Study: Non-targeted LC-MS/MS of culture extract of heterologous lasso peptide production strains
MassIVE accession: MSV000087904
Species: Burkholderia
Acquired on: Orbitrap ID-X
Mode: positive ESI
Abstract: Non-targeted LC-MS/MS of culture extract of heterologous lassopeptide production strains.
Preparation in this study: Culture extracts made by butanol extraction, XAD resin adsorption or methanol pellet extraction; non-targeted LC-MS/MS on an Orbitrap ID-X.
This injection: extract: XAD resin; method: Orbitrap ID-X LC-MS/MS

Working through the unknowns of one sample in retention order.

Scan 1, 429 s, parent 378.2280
DOMINANT, >20%: 98.0597 [C5H8NO+] / 318.2066 [C19H28NO3+ (loss of C2H4O2)] / 145.1009 [C11H13+] / 81.0695 [C6H9+]
INTERMEDIATE, 5-20%: 93.0695 [C7H9+] / 107.0852 [C8H11+] / 208.1331 [C12H18NO2+] / 121.1008 [C9H13+] / 159.1165 [C12H15+] / 119.0852 [C9H11+] / 154.0860 [C8H12NO2+] / 95.0852 [C7H11+] / 105.0695 [C8H9+] / 99.0437 [C5H7O2+]
-> Ion C21H32NO5+, likely [M+H]+ of C21H31NO5; structure open. Confidence 0.87.
Chance of each structure for C21H31NO5 [M+H]+: CC(=O)OC(C)C=CC(=O)NC1CC(C)C(CC=C(C)C=CC=O)OC1C (in silico) 18% | none of these 82%

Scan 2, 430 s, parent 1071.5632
DOMINANT, >20%: 476.2644 [C26H38NO7+]
INTERMEDIATE, 5-20%: 318.2064 [C19H28NO3+] / 458.2544 [C26H36NO6+] / 1011.5413 [C54H79N2O16+ (loss of C2H4O2)] / 536.2850 / 154.0858 [C8H12NO2+] / 268.1541 [C14H22NO4+] / 446.2544 [C25H36NO6+] / 208.1327 [C12H18NO2+] / 428.2440 [C25H34NO5+]
MINOR, <5%: 518.2744 [C28H40NO8+] / 440.2438 [C26H34NO5+] / 378.2281 / 951.5211
-> Ion C56H83N2O18+, likely [2M+H]+ of C28H41NO9; structure open. Another ion of the same compound would help confirm this. Confidence 0.80.

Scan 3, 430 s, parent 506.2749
DOMINANT, >20%: 446.2542 [C25H36NO6+ (loss of C2H4O2)] / 161.1326 [C12H17+] / 98.0601 [C5H8NO+] / 348.2172 [C20H30NO4+] / 119.0856 [C9H11+] / 107.0855 [C8H11+] / 89.0597 / 178.1594 [C12H20N+] / 99.0441 [C5H7O2+]
INTERMEDIATE, 5-20%: 121.1012 [C9H13+] / 154.0864 [C8H12NO2+] / 428.2437 [C25H34NO5+ (loss of C2H6O3)] / 331.1908 [C20H27O4+] / 81.0699 [C6H9+]
-> Ion C27H40NO8+, likely [M+H]+ of C27H39NO8; structure open. Confidence 0.76.

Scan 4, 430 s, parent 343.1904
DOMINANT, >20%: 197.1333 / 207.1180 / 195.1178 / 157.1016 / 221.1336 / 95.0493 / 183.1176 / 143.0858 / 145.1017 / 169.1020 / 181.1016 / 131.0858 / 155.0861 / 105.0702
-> Fragments with one fitting formula: 169.1020 C13H13+, 157.1016 C12H13+, 155.0861 C12H11+, 145.1017 C11H13+, 143.0858 C11H11+, 131.0858 C10H11+, 105.0702 C8H9+, 95.0493 C6H7O+.

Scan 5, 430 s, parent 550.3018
DOMINANT, >20%: 98.0599 [C5H8NO+] / 492.2956 [C27H42NO7+ (loss of C2H2O2)] / 316.2282 [C20H30NO2+] / 154.0863 [C8H12NO2+] / 456.2758 [C27H38NO5+ (loss of C2H6O4)] / 474.2850 [C27H40NO6+ (loss of C2H4O3)] / 208.1336 [C12H18NO2+] / 268.1552 [C14H22NO4+] / 128.1069 [C7H14NO+] / 110.0964 [C7H12N+] / 99.0440 [C5H7O2+]
INTERMEDIATE, 5-20%: 180.1387 [C11H18NO+] / 81.0334 [C5H5O+] / 150.0916 [C9H12NO+]
-> [M+H]+ of C29H43NO9; a weak lead is CC(=O)OC(C)C=CC(=O)NC1CC(C)C(CC=C(C)C=CC2OC(CC(=O)CO)CC3(CO3)C2O)OC1C or something close to it. Confidence 0.52.

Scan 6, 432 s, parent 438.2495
DOMINANT, >20%: 98.0602 [C5H8NO+] / 360.2180 [C21H30NO4+ (loss of C2H6O3)] / 378.2288 [C21H32NO5+ (loss of C2H4O2)] / 316.2283 [C20H30NO2+] / 128.1073 [C7H14NO+] / 154.0867 [C8H12NO2+] / 145.1015 [C11H13+] / 159.1173 [C12H15+] / 110.0967 [C7H12N+] / 105.0701 [C8H9+]
INTERMEDIATE, 5-20%: 107.0858 [C8H11+] / 81.0700 [C6H9+] / 185.1331 [C14H17+] / 119.0858 [C9H11+]
-> Ion C23H36NO7+, likely [M+H]+ of C23H35NO7; structure open. Confidence 0.81.

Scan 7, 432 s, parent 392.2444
DOMINANT, >20%: 98.0600 [C5H8NO+] / 332.2239 / 310.2030 / 332.1833
INTERMEDIATE, 5-20%: 95.0855 [C7H11+] / 159.1171 [C12H15+] / 107.0855 [C8H11+] / 105.0699 [C8H9+] / 93.0699 [C7H9+] / 262.1423 / 154.0865 [C8H12NO2+] / 177.1278 [C12H17O+] / 81.0698 [C6H9+] / 123.0805 [C8H11O+]
-> Ion C22H34NO5+, likely [M+H]+ of C22H33NO5; structure open. Confidence 0.79.

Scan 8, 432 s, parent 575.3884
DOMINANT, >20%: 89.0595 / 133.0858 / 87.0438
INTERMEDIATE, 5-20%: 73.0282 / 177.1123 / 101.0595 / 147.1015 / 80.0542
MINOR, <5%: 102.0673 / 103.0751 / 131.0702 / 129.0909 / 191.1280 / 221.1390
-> Fragments with one fitting formula: 147.1015 C7H15O3+, 101.0595 C5H9O2+, 89.0595 C4H9O2+, 87.0438 C4H7O2+, 73.0282 C3H5O2+. Commonly read as 89.0595 (polyethylene glycol unit), though other structures fit.

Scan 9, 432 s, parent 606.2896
DOMINANT, >20%: 418.2211 / 358.1998 [C19H29NNaO4+]
INTERMEDIATE, 5-20%: 334.1634 [C16H25NNaO5+] / 348.1791 [C17H27NNaO5+] / 336.2178 [C19H30NO4+] / 606.2880 [C29H45NNaO11+ precursor] / 288.1580 [C15H23NNaO3+] / 89.0596 [C4H9O2+] / 266.1758 [C15H24NO3+] / 98.0600 [C5H8NO+]
MINOR, <5%: 304.1920 [C18H26NO3+] / 304.1527 / 208.1336 / 133.0860
-> Ion C29H45NNaO11+, likely [M+Na]+ of C29H45NO11; structure open. Another ion of the same compound would help confirm this. Confidence 0.87.

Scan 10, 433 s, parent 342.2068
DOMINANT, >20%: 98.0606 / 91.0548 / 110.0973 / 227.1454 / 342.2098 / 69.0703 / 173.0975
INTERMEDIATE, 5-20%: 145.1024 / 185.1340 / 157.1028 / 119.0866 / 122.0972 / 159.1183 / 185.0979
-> Fragments with one fitting formula: 98.0606 C5H8NO+, 91.0548 C7H7+, 69.0703 C5H9+. Commonly read as 91.0548 (benzyl or tropylium), though other structures fit.

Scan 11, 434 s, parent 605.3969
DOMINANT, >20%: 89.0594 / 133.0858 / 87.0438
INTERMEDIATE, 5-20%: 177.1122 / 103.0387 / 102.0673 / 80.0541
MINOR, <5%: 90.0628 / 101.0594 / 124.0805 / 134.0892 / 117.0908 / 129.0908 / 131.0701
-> Fragments with one fitting formula: 103.0387 C4H7O3+, 89.0594 C4H9O2+, 87.0438 C4H7O2+. Commonly read as 89.0594 (polyethylene glycol unit), though other structures fit.

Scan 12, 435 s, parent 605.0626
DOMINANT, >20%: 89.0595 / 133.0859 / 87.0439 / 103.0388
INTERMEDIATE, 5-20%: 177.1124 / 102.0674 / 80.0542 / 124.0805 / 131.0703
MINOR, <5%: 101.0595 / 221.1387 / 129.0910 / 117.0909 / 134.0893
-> Candidate ion formulas, none certain: C22H21O20+ (score 0.86, explains 86%). If right, neutral C22H20O20, [M+H]+. Assuming C22H21O20+: fragment formulas: 131.0703 C6H11O3+, 129.0910 C7H13O2+, 103.0388 C4H7O3+, 101.0595 C5H9O2+, 89.0595 C4H9O2+, 87.0439 C4H7O2+.

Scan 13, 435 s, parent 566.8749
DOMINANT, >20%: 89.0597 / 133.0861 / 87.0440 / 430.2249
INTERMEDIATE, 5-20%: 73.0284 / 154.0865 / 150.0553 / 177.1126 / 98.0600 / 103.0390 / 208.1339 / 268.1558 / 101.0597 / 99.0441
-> Fragments with one fitting formula: 154.0865 C8H12NO2+, 103.0390 C4H7O3+, 101.0597 C5H9O2+, 99.0441 C5H7O2+, 98.0600 C5H8NO+, 89.0597 C4H9O2+, 87.0440 C4H7O2+, 73.0284 C3H5O2+. Commonly read as 89.0597 (polyethylene glycol unit), though other structures fit.

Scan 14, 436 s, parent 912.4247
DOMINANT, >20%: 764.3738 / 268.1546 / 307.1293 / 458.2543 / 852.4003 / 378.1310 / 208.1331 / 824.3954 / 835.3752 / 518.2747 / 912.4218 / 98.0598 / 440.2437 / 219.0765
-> Neutral losses: C2H4O2 to 852.4003. Fragments with one fitting formula: 98.0598 C5H8NO+.

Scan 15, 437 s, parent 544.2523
DOMINANT, >20%: 484.2296 [C25H35NNaO7+ (loss of C2H4O2)] / 544.2508 [C27H39NNaO9+ precursor] / 342.2042 [C19H29NNaO3+] / 466.2187 [C25H33NNaO6+ (loss of C2H6O3)] / 89.0597 [C4H9O2+] / 98.0600 [C5H8NO+] / 304.1524 [C15H23NNaO4+] / 414.1889 [C21H29NNaO6+] / 87.0441 [C4H7O2+] / 526.2393 [C27H37NNaO8+ (loss of H2O)] / 358.1986 [C19H29NNaO4+] / 498.2455 [C26H37NNaO7+ (loss of CH2O2)] / 438.2248 [C24H33NNaO5+]
INTERMEDIATE, 5-20%: 340.1881 [C19H27NNaO3+]
-> [M+Na]+ of C27H39NO9; a weak lead is CC(=O)OC(C)C=CC(=O)NC1CC(C)C(CC=C(C)C=CC2CC3(CO3)CC(OC(=O)O)O2)OC1C or something close to it. Confidence 0.50.

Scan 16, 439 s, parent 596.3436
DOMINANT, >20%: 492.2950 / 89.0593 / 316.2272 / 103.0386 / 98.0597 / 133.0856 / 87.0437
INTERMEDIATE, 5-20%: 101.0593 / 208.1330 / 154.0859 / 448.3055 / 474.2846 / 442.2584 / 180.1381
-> Candidate ion formulas, none certain: C31H50NO10+ (score 0.80, explains 96%). Assuming C31H50NO10+: main product ions: 492.2950 C27H42NO7+, 474.2846 C27H40NO6+, 448.3055 C26H42NO5+, 316.2272 C20H30NO2+, 208.1330 C12H18NO2+, 180.1381 C11H18NO+, 154.0859 C8H12NO2+, 103.0386 C4H7O3+, 101.0593 C5H9O2+, 89.0593 C4H9O2+, 87.0437 C4H7O2+.

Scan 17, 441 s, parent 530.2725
DOMINANT, >20%: 89.0596 / 470.2523 [C25H37NNaO6+ (loss of C2H4O2)] / 133.0860 / 530.2726 [C27H41NNaO8+ precursor] / 340.1891 [C19H27NNaO3+] / 87.0440 [C4H7O2+] / 73.0283 [C3H5O2+]
INTERMEDIATE, 5-20%: 177.1125 / 410.2313 / 101.0597 [C5H9O2+] / 400.2108 / 147.1017 [C7H15O3+] / 103.0753 [C5H11O2+] / 98.0600 [C5H8NO+]
-> Likely CC(=O)OC(C)C=CC(=O)NC1CC(C)C(CC=C(C)C=CC2OC(C)(O)CC3(CO3)C2O)OC1C or a close isomer (C27H41NO8, [M+Na]+). Confidence 0.81.
Chance of each structure for C27H41NO8 [M+Na]+: CC(=O)OC(C)C=CC(=O)NC1CC(C)C(CC=C(C)C=CC2OC(C)(O)CC3(CO3)C2O)OC1C 11% | none of these 89%

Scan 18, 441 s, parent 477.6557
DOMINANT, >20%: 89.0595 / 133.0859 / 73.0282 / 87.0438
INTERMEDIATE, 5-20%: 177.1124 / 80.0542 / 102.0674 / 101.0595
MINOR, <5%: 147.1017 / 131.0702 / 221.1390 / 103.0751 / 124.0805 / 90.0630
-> Fragments with one fitting formula: 101.0595 C5H9O2+, 89.0595 C4H9O2+, 87.0438 C4H7O2+, 73.0282 C3H5O2+. Commonly read as 89.0595 (polyethylene glycol unit), though other structures fit.

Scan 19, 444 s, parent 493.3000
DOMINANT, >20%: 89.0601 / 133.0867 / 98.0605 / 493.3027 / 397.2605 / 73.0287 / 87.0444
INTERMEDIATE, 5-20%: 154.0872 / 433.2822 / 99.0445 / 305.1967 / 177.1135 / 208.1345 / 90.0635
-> Fragments with one fitting formula: 99.0445 C5H7O2+, 98.0605 C5H8NO+, 89.0601 C4H9O2+, 87.0444 C4H7O2+, 73.0287 C3H5O2+. Commonly read as 89.0601 (polyethylene glycol unit), though other structures fit.

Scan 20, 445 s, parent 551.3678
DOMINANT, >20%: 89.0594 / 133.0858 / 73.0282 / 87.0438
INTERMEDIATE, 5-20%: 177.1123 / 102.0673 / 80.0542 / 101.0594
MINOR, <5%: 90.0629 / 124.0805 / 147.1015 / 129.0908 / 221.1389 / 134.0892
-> Fragments with one fitting formula: 89.0594 C4H9O2+, 87.0438 C4H7O2+, 73.0282 C3H5O2+. Commonly read as 89.0594 (polyethylene glycol unit), though other structures fit. Candidate ion formulas, none certain: C30H51N2O7+ (score 0.13, explains 83%).

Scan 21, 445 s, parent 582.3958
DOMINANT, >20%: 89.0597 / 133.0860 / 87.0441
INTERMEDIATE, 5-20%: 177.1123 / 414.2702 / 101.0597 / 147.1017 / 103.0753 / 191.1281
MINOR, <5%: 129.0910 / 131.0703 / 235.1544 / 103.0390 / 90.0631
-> Fragments with one fitting formula: 147.1017 C7H15O3+, 103.0753 C5H11O2+, 101.0597 C5H9O2+, 89.0597 C4H9O2+, 87.0441 C4H7O2+. Commonly read as 89.0597 (polyethylene glycol unit), though other structures fit.

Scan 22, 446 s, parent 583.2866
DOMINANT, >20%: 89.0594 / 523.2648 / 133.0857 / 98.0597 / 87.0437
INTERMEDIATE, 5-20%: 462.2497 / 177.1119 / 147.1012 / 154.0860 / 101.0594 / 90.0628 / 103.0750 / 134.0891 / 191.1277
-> Neutral losses: C2H4O2 to 523.2648. Fragments with one fitting formula: 89.0594 C4H9O2+, 87.0437 C4H7O2+. Commonly read as 89.0594 (polyethylene glycol unit), though other structures fit. Candidate ion formulas, none certain: C28H43N2O11+ (score 0.18, explains 90%).

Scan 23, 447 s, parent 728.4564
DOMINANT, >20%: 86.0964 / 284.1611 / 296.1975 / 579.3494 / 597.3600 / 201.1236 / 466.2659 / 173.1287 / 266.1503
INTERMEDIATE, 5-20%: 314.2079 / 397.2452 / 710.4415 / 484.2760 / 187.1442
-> Fragments with one fitting formula: 173.1287 C8H17N2O2+, 86.0964 C5H12N+. Commonly read as 86.0964 (leucine or isoleucine immonium), though other structures fit.

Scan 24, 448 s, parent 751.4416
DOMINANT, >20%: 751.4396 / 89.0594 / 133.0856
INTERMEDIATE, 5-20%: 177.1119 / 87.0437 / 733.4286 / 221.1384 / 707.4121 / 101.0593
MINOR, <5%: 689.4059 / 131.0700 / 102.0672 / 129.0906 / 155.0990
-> Neutral losses: H2O to 733.4286. Fragments with one fitting formula: 89.0594 C4H9O2+, 87.0437 C4H7O2+. Commonly read as 89.0594 (polyethylene glycol unit), though other structures fit. Candidate ion formulas, none certain: C42H64NaO10+ (score 0.50, explains 94%).

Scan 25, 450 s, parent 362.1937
DOMINANT, >20%: 362.1940 [C18H29NNaO5+ precursor] / 302.1733 [C16H25NNaO3+ (loss of C2H4O2)] / 280.1915 [C16H26NO3+ (loss of C2H3NaO2)] / 98.0601 [C5H8NO+] / 232.1313 [C12H19NNaO2+]
INTERMEDIATE, 5-20%: 208.1336 [C12H18NO2+] / 262.1803 [C16H24NO2+] / 154.0863 [C8H12NO2+] / 109.1012 [C8H13+] / 107.0856 [C8H11+] / 99.0441 [C5H7O2+] / 165.1278 [C11H17O+] / 93.0699 [C7H9+] / 111.0806 [C7H11O+]
-> Ion C18H29NNaO5+, likely [M+Na]+ of C18H29NO5; structure open. Another ion of the same compound would help confirm this. Confidence 0.78.

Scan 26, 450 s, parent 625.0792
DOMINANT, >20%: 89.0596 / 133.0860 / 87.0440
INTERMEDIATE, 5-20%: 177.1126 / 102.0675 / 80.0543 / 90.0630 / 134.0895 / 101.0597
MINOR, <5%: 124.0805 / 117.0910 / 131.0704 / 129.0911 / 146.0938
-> Fragments with one fitting formula: 101.0597 C5H9O2+, 89.0596 C4H9O2+, 87.0440 C4H7O2+. Commonly read as 89.0596 (polyethylene glycol unit), though other structures fit.

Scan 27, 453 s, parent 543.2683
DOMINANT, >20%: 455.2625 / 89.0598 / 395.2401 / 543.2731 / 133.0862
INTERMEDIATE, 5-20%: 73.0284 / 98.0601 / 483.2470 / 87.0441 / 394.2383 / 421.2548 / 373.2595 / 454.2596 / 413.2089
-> Neutral losses: C2H4O2 to 483.2470. Fragments with one fitting formula: 98.0601 C5H8NO+, 89.0598 C4H9O2+, 87.0441 C4H7O2+, 73.0284 C3H5O2+. Commonly read as 89.0598 (polyethylene glycol unit), though other structures fit.

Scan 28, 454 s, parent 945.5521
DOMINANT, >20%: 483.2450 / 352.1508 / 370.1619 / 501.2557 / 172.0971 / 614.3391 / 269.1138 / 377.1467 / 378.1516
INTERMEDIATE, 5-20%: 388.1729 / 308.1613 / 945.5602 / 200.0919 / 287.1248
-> Fragments with one fitting formula: 172.0971 C8H14NO3+.

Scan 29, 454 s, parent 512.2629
DOMINANT, >20%: 89.0596 / 133.0860 / 452.2412 [C25H35NNaO5+ (loss of C2H4O2)] / 73.0283 [C3H5O2+] / 87.0440 [C4H7O2+] / 512.2616 [C27H39NNaO7+ precursor]
INTERMEDIATE, 5-20%: 177.1124 / 101.0597 [C5H9O2+] / 80.0544 / 90.0631 / 102.0675 / 134.0893 / 147.1017 [C7H15O3+]
MINOR, <5%: 103.0753 [C5H11O2+]
-> Ion C27H39NNaO7+, likely [M+Na]+ of C27H39NO7; structure open. This scan alone may not settle the call. Confidence 0.72.
